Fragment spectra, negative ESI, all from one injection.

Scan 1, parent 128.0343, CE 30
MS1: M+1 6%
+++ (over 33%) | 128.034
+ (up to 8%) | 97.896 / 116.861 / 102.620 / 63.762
Ion formula probably C5H6NO3-. A better scan would help confirm this. Observed at 423 s.

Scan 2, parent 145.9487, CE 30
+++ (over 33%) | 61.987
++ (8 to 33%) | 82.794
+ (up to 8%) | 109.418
Likely inorganic or metal-containing ion. A better scan would help confirm this. (p = 0.75). Observed at 423 s.

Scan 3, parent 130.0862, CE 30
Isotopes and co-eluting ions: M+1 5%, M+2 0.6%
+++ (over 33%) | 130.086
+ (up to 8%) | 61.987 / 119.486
The ion is C6H12NO2-. A better scan would help confirm this. Observed at 423 s.

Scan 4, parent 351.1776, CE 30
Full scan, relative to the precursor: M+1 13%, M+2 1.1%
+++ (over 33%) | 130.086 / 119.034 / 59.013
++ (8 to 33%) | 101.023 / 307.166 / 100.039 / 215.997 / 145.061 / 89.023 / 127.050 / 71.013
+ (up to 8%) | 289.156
Small ions: 89.023 C3H5O3-, 71.013 C3H3O2-, 59.013 C2H3O2-. Formula candidates: C14H27N2O8- (score 0.36, explains 77%). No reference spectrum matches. Observed at 424 s.

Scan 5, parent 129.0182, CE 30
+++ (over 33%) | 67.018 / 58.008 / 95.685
The ion is C5H5O4-. A better scan would help confirm this. The spectrum may be mixed. Observed at 425 s.

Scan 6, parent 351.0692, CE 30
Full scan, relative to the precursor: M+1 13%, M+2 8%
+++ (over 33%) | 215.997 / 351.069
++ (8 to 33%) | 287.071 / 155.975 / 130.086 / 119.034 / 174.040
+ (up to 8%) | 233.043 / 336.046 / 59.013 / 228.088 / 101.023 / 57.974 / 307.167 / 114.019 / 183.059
Small ions: 114.019 C4H4NO3-, 101.023 C4H5O3-, 59.013 C2H3O2-. Formula candidates: C12H19N2O6S2- (score 0.21, explains 88%). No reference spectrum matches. Observed at 425 s.

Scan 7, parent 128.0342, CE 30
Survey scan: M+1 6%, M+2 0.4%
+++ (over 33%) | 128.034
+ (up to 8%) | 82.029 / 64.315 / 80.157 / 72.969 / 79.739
Ion formula probably C5H6NO3-. A better scan would help confirm this. Observed at 426 s.

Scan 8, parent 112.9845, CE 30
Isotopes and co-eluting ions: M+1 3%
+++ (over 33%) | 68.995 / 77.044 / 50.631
The ion is C2F3O2-. A better scan would help confirm this. Much of the strong signal is not assigned to this ion. Observed at 426 s.

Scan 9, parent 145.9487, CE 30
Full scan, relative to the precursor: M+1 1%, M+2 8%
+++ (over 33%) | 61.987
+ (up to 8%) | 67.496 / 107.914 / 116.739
Likely inorganic or metal-containing ion. A better scan would help confirm this. (p = 0.71). Observed at 427 s.

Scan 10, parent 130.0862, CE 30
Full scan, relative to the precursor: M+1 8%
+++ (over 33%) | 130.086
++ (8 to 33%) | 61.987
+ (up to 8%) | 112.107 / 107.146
The ion is C6H12NO2-. A better scan would help confirm this. Observed at 427 s.

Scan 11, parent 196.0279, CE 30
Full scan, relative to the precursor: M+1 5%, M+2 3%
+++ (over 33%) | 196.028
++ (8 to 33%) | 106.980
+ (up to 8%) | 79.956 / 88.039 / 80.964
C5H10NO5S-; most likely C5H11NO5S as [M-H]-. No structure assigned. (p = 0.86). Observed at 428 s.
Possible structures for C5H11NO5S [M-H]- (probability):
- CN(CCS(=O)(=O)O)CC(=O)O (in silico) (0.14)
- Tauropine, CC(NCCS(=O)(=O)O)C(=O)O (0.13)
- something else (0.73)
Peaks:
- 80.964 = HO3S-
- 88.039 = C3H6NO2-
- 106.980 = C2H3O3S- (C3H7NO2 lost)
- 196.028 = precursor

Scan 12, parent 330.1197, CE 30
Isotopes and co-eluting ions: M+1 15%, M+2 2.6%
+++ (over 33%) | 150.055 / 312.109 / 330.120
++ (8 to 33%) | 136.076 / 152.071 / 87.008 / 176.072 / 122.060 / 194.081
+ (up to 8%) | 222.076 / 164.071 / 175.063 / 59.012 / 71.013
Mass differences fit C6H12O6 to 150.055. Small ions: 87.008 C3H3O3-, 59.012 C2H3O2-. No confident formula. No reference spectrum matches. Observed at 430 s.

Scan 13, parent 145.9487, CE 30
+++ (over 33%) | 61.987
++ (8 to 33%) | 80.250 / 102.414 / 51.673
Likely inorganic or metal-containing ion. A better scan would help confirm this. (p = 0.69). Observed at 431 s.

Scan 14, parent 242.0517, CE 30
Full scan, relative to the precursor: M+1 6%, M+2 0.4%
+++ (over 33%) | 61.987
Ion formula probably C6H12NO9-. A better scan would help confirm this. (p = 0.74). Observed at 432 s.

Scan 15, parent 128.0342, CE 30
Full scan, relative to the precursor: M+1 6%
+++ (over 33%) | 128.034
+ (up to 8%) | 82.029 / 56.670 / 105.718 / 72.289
The ion is C5H6NO3-. A better scan would help confirm this. Observed at 433 s.

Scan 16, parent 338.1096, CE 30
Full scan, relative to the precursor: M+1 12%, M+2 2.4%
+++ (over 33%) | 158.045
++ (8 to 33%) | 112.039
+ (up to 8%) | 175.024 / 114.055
Mass differences fit C6H12O6 to 158.045. Formula candidates: C12H20NO10- (score 0.76, explains 88%). Top candidate: [M-H]- of C12H21NO10. Under C12H20NO10-: assigned ions: 175.024 C6H7O6-, 158.045 C6H8NO4-, 114.055 C5H8NO2-, 112.039 C5H6NO2-. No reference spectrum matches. Observed at 435 s.

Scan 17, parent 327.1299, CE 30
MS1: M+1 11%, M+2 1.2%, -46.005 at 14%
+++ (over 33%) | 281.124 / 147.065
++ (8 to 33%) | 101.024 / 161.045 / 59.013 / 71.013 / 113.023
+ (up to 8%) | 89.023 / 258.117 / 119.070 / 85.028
The ion is C12H23O10-. (p = 1.00). Observed at 435 s.
Peaks:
- 59.013 = C2H3O2-
- 71.013 = C3H3O2-
- 85.028 = C4H5O2-
- 89.023 = C3H5O3-
- 101.024 = C4H5O3-
- 113.023 = C5H5O3-
- 119.070 = C5H11O3-
- 147.065 = C6H11O4-
- 161.045 = C6H9O5-

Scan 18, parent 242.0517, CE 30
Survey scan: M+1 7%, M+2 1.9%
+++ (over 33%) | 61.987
Ion formula probably C6H12NO9-. A better scan would help confirm this. (p = 0.74). Observed at 435 s.

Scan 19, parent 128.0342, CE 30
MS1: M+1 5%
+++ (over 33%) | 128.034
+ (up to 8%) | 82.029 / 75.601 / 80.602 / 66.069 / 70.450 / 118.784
The ion is C5H6NO3-. A better scan would help confirm this. Observed at 436 s.

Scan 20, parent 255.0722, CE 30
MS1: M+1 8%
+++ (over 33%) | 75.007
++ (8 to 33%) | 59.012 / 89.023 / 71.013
Ion formula probably C8H15O9-. (p = 0.81). Observed at 436 s.
Possible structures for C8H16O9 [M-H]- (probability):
- O=C(CO)OC(O)C(O)C(O)C(O)C(O)CO (0.19)
- 2,3,4,5,6,7,8-heptahydroxyoctanoic acid, O=C(O)C(O)C(O)C(O)C(O)C(O)C(O)CO (0.08)
- 2-[(2R,3S,4R,5R)-1,2,3,4,5,6-hexahydroxyhexoxy]acetic acid, O=C(O)COC(O)C(O)C(O)C(O)C(O)CO (0.07)
- something else (0.66)
Peaks:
- 59.012 = C2H3O2-
- 71.013 = C3H3O2-
- 75.007 = C2H3O3-
- 89.023 = C3H5O3-

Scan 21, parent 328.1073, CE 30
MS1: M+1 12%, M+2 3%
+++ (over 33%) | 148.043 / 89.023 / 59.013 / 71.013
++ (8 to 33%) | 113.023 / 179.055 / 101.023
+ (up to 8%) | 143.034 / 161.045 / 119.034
Mass differences fit C6H12O6 to 148.043. Small ions: 113.023 C5H5O3-, 101.023 C4H5O3-, 89.023 C3H5O3-, 71.013 C3H3O2-, 59.013 C2H3O2-. Commonly read as 113.023 (hexuronic acid or hexose fragment), 89.023 (lactate), though other structures fit. Formula candidates: C11H22NO8S- (score 0.40, explains 98%); C11H24NO6P2- (score 0.21, explains 100%). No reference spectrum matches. Observed at 437 s.

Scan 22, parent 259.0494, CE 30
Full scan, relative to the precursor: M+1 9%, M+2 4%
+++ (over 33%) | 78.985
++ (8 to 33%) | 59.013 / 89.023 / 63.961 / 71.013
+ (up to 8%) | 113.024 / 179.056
[M-H]- of C7H16O8S; best candidate, uncertain: 1-methylsulfonylhexane-1,2,3,4,5,6-hexol, CS(=O)(=O)C(O)C(O)C(O)C(O)C(O)CO. (p = 0.68). Observed at 437 s.
Possible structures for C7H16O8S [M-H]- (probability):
- 1-methylsulfonylhexane-1,2,3,4,5,6-hexol, CS(=O)(=O)C(O)C(O)C(O)C(O)C(O)CO (0.68)
- something else (0.32)
Peaks:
- 59.013 = C2H3O2-
- 71.013 = C3H3O2-
- 78.985 = CH3O2S-
- 89.023 = C3H5O3-
- 113.024 = C5H5O3-
- 179.056 = C6H11O6- (CH4O2S lost)

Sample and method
Species: Arabidopsis thaliana
MS platform: Thermo Q Exactive HF hybrid Orbitrap
Method: HILIC amide, negative mode
Material: plant tissue
Data set: Arabidopsis Nit1 knockout metabolomics
Repository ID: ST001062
